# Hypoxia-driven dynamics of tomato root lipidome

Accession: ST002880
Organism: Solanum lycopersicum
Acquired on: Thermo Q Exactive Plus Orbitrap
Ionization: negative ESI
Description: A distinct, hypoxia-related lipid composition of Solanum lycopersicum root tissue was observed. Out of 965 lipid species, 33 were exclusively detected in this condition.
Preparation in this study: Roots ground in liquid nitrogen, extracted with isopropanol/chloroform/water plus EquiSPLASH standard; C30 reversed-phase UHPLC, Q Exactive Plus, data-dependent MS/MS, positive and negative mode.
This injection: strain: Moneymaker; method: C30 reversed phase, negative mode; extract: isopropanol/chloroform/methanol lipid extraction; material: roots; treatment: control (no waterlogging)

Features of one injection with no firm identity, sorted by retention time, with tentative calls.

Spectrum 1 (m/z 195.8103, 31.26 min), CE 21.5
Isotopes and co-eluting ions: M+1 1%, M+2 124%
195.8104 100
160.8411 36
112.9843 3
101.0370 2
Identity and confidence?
Reads as inorganic or metal-containing ion.

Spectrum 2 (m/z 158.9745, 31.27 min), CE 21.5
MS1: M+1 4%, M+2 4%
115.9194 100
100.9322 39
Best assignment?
Reads as inorganic or metal-containing ion.

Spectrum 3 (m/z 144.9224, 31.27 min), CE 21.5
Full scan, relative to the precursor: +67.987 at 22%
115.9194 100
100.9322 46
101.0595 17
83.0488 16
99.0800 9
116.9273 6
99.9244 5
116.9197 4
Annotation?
Reads as inorganic or metal-containing ion.

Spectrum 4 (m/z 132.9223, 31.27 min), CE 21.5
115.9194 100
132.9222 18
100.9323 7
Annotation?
Reads as inorganic or metal-containing ion. A better scan would help confirm this.

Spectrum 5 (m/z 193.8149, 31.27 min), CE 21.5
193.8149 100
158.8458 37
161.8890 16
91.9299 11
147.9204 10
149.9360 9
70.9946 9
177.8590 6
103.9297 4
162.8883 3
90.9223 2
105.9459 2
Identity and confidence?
Reads as inorganic or metal-containing ion. The spectrum may be mixed.

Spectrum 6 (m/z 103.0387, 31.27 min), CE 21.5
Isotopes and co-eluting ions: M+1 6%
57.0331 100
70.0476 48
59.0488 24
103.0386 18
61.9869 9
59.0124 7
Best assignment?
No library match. No formula scored well. Precursor loses CO2 to 59.0488, CH2O2 to 57.0331.

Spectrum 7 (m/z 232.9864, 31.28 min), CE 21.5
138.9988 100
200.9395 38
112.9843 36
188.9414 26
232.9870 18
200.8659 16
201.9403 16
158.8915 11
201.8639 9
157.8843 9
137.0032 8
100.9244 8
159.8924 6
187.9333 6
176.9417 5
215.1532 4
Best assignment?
Reads as inorganic or metal-containing ion. The spectrum may be mixed.

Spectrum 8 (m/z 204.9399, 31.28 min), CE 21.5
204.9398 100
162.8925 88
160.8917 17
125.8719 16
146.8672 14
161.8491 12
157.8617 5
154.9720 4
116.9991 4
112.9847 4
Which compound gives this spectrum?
Reads as inorganic or metal-containing ion.

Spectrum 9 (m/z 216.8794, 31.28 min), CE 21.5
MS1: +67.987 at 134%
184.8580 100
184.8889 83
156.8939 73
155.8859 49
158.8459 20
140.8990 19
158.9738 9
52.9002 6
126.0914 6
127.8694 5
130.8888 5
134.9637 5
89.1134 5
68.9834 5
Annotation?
Reads as inorganic or metal-containing ion.

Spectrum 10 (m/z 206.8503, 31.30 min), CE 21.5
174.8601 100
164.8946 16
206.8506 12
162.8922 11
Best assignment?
Reads as inorganic or metal-containing ion. The spectrum may be mixed.

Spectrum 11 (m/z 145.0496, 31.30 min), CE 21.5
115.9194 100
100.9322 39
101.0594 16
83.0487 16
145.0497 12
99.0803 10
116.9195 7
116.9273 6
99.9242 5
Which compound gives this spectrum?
Reads as inorganic or metal-containing ion. The spectrum may be mixed.

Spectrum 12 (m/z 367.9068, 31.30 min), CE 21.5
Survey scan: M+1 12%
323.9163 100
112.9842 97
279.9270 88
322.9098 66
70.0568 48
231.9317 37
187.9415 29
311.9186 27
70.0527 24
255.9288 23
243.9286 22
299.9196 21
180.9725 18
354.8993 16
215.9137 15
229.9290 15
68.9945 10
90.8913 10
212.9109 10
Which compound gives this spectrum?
Reads as inorganic or metal-containing ion.

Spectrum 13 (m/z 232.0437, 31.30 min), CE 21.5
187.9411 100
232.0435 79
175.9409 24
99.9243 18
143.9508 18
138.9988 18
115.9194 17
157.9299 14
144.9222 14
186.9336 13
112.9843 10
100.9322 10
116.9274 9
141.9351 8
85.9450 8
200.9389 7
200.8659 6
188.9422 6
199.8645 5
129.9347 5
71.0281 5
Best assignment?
Reads as inorganic or metal-containing ion. The spectrum may be mixed.

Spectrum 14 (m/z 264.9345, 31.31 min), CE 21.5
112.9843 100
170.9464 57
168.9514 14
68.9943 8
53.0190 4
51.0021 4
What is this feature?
Reads as inorganic or metal-containing ion.

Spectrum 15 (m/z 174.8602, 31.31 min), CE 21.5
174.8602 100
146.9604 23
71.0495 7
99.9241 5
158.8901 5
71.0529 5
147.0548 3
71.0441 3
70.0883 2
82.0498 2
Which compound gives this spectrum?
Reads as inorganic or metal-containing ion.

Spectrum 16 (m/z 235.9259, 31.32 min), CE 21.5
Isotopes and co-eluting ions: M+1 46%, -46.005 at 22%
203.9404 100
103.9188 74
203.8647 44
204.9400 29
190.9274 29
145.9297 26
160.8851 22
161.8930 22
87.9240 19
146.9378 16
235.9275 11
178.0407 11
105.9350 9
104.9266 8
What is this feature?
Reads as inorganic or metal-containing ion.

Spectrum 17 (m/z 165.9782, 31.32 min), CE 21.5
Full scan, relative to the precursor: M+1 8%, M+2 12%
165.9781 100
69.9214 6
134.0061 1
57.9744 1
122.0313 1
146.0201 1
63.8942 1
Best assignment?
Reads as inorganic or metal-containing ion.

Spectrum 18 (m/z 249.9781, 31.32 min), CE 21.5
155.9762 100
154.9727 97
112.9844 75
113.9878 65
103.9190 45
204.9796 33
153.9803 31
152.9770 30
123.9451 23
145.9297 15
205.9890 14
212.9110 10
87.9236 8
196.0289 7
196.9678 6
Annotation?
Reads as inorganic or metal-containing ion. The spectrum may be mixed.

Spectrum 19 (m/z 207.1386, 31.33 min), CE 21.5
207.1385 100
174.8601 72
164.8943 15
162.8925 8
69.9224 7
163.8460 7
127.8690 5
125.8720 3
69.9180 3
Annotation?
Reads as inorganic or metal-containing ion. The spectrum may be mixed.
